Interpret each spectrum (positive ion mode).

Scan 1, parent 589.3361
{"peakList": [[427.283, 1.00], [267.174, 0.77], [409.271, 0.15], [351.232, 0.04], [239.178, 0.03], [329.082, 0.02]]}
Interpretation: Neutral losses: C6H10O5 to 427.283. Peaks explained: 427.283 C27H39O4+, 267.174 C19H23O+. Ion C33H49O9+, likely [M+H]+ of C33H48O9; structure open. Class: Steroids and steroid derivatives. Estimated probability 0.84. Eluted at 839 s.

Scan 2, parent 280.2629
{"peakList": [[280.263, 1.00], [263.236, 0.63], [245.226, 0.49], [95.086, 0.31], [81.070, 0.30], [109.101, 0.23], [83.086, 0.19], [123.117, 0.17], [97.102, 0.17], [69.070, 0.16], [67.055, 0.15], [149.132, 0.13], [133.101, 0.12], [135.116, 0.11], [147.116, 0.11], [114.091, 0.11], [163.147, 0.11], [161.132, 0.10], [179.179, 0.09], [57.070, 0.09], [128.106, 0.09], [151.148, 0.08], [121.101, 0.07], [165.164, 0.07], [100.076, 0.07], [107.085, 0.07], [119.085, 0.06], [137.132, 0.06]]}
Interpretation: Neutral losses: NH3 to 263.236, H2O + NH3 to 245.226. Fragment formulas: 263.236 C18H31O+, 245.226 C18H29+, 95.086 C7H11+. Probably FA 18:2 amide, C18H33NO, as [M+H]+. Estimated probability 0.74. Eluted at 845 s.

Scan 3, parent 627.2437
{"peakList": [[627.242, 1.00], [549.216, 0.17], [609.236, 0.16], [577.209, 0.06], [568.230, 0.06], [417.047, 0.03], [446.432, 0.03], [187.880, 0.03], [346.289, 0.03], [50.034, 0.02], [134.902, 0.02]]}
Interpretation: Ion formula probably C34H35N4O8+. Eluted at 849 s.

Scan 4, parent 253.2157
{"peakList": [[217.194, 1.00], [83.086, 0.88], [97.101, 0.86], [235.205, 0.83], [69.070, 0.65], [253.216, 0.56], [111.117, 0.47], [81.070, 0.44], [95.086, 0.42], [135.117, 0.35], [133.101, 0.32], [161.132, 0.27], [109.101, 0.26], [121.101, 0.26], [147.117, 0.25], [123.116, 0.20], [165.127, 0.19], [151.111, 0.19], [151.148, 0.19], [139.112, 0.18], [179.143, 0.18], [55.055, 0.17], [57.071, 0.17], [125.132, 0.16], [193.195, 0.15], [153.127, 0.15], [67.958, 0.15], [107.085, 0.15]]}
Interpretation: Neutral losses: H2O to 235.205, 2 H2O to 217.194, C2H4O2 to 193.195. Main product ions: 235.205 C16H27O+, 217.194 C16H25+, 111.117 C8H15+, 97.101 C7H13+, 83.086 C6H11+, 69.070 C5H9+. A weak lead: FA 16:1;O, C16H30O3, [M+H-H2O]+. Estimated probability 0.65. Eluted at 855 s.

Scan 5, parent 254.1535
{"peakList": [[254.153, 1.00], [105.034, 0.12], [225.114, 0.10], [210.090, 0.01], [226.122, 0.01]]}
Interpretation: Tentatively [4-(diethylamino)phenyl]-phenylmethanone, CCN(CC)c1ccc(C(=O)c2ccccc2)cc1 (C17H19NO, [M+H]+). Class: Benzene and substituted derivatives. Estimated probability 0.59. Eluted at 892 s.
Structure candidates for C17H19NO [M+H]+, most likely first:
[4-(diethylamino)phenyl]-phenylmethanone, CCN(CC)c1ccc(C(=O)c2ccccc2)cc1, p=59%
none of these, p=41%

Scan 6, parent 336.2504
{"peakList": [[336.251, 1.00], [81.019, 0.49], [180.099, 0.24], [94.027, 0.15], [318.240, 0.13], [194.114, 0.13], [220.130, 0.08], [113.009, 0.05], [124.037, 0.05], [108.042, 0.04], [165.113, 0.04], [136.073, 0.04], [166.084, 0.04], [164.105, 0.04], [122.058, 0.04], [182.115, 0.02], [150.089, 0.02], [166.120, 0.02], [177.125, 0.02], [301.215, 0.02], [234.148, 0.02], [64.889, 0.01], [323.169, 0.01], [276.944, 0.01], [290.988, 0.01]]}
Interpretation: Neutral losses: H2O to 318.240. Fragments: 180.099 C8H15NNaO2+, 94.027 C3H5NNaO+. Ion C18H35NNaO3+, likely [M+Na]+ of C18H35NO3; structure open. Estimated probability 0.81. Eluted at 907 s.

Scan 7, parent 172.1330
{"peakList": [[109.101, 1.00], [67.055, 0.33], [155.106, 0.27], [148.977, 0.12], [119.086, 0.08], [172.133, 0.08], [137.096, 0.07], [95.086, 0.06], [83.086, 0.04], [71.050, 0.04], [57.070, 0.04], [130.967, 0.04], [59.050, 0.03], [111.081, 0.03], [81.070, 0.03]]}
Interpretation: Neutral losses: NH3 to 155.106. Peaks explained: 155.106 C9H15O2+, 109.101 C8H13+, 67.055 C5H7+. Ion C9H18NO2+, likely [M+NH4]+ of C9H14O2; structure open. Estimated probability 0.81. Eluted at 907 s.

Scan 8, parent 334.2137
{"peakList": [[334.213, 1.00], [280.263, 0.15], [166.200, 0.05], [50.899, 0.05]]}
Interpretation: Composition C18H33KNO2+; not identified further. This ion alone may not settle the call. Eluted at 929 s.

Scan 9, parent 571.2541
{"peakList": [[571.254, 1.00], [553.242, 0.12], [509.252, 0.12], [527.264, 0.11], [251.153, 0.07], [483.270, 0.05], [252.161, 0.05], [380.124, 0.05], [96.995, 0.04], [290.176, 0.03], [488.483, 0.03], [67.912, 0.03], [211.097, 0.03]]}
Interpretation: Neutral losses: CO2 to 527.264. Fragment formulas: 527.264 C31H35N4O4+, 380.124 C20H18N3O5+, 290.176 C17H24NO3+, 251.153 C17H19N2+. Ion formula probably C32H35N4O6+. Eluted at 945 s.

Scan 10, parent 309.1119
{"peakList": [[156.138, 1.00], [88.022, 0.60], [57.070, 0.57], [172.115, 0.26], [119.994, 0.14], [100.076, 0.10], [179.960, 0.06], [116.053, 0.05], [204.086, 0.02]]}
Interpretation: Small ions: 156.138 C9H18NO+, 100.076 C5H10NO+. No confident formula. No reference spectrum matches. Eluted at 950 s.

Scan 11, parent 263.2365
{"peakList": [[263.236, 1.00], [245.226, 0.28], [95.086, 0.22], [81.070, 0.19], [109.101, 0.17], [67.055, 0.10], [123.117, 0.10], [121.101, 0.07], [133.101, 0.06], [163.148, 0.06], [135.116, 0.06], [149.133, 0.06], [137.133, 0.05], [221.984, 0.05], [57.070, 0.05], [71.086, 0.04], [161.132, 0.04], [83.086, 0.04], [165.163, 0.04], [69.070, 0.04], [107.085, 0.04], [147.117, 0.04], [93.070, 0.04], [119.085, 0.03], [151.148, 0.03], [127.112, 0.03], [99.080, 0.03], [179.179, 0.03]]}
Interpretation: Neutral losses: H2O to 245.226. Fragment formulas: 245.226 C18H29+, 109.101 C8H13+, 95.086 C7H11+, 81.070 C6H9+. Composition C18H31O+; not identified further. Class: Fatty Acyls. Estimated probability 1.00. Eluted at 975 s.

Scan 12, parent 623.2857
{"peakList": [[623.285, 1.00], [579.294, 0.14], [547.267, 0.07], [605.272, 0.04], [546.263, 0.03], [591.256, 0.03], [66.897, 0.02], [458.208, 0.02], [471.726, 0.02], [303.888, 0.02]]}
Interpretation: Candidate ion formulas, none certain: C35H43O10+ (score 0.22, explains 57%); C36H39N4O6+ (score 0.15, explains 56%). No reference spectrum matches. Eluted at 980 s.

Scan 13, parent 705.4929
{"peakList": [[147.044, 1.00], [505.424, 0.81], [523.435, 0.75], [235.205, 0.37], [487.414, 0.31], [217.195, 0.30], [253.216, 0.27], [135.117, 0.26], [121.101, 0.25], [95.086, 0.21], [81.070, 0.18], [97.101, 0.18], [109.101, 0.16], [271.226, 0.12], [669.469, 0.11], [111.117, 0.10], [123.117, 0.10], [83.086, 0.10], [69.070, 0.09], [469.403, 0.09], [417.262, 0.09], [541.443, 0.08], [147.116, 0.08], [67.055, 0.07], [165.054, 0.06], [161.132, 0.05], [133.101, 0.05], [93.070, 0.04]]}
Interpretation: Ion C41H69O9+, likely [M+H]+ of C41H68O9; structure open. Estimated probability 0.78. Eluted at 1024 s.

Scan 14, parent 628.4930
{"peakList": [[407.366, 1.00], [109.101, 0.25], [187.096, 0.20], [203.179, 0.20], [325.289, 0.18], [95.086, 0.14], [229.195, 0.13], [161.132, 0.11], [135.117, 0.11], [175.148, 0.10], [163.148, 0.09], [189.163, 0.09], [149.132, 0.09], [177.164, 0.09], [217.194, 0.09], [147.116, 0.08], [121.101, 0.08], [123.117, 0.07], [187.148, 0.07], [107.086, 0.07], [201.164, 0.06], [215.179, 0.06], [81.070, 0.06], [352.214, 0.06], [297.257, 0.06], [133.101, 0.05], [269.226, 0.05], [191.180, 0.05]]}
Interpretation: Fragments: 407.366 C30H47+, 109.101 C8H13+. Ion formula probably C39H66NO5+. Class: Prenol lipids. Estimated probability 0.55. Eluted at 1046 s.

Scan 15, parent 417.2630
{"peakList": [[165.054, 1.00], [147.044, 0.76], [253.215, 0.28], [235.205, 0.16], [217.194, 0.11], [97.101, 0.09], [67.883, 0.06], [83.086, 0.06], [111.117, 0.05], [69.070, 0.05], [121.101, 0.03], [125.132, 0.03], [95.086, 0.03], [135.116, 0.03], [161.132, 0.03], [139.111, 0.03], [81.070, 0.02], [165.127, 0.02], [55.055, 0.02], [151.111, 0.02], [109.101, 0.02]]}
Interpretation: Fragments: 253.215 C16H29O2+, 235.205 C16H27O+, 217.194 C16H25+, 165.054 C9H9O3+, 147.044 C9H7O2+, 97.101 C7H13+. Ion formula probably C25H37O5+. Estimated probability 0.81. Eluted at 1048 s.

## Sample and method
Organism or sample type: Solanum argenteum
Acquired on: Q Exactive Plus
Preparation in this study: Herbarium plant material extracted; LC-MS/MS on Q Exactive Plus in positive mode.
Material: herbarium plant specimen
Method: positive mode, Q Exactive Plus
Data set: RFA Herbarium Solanum samples 2018
Keywords: Solanum, Herbarium
Repository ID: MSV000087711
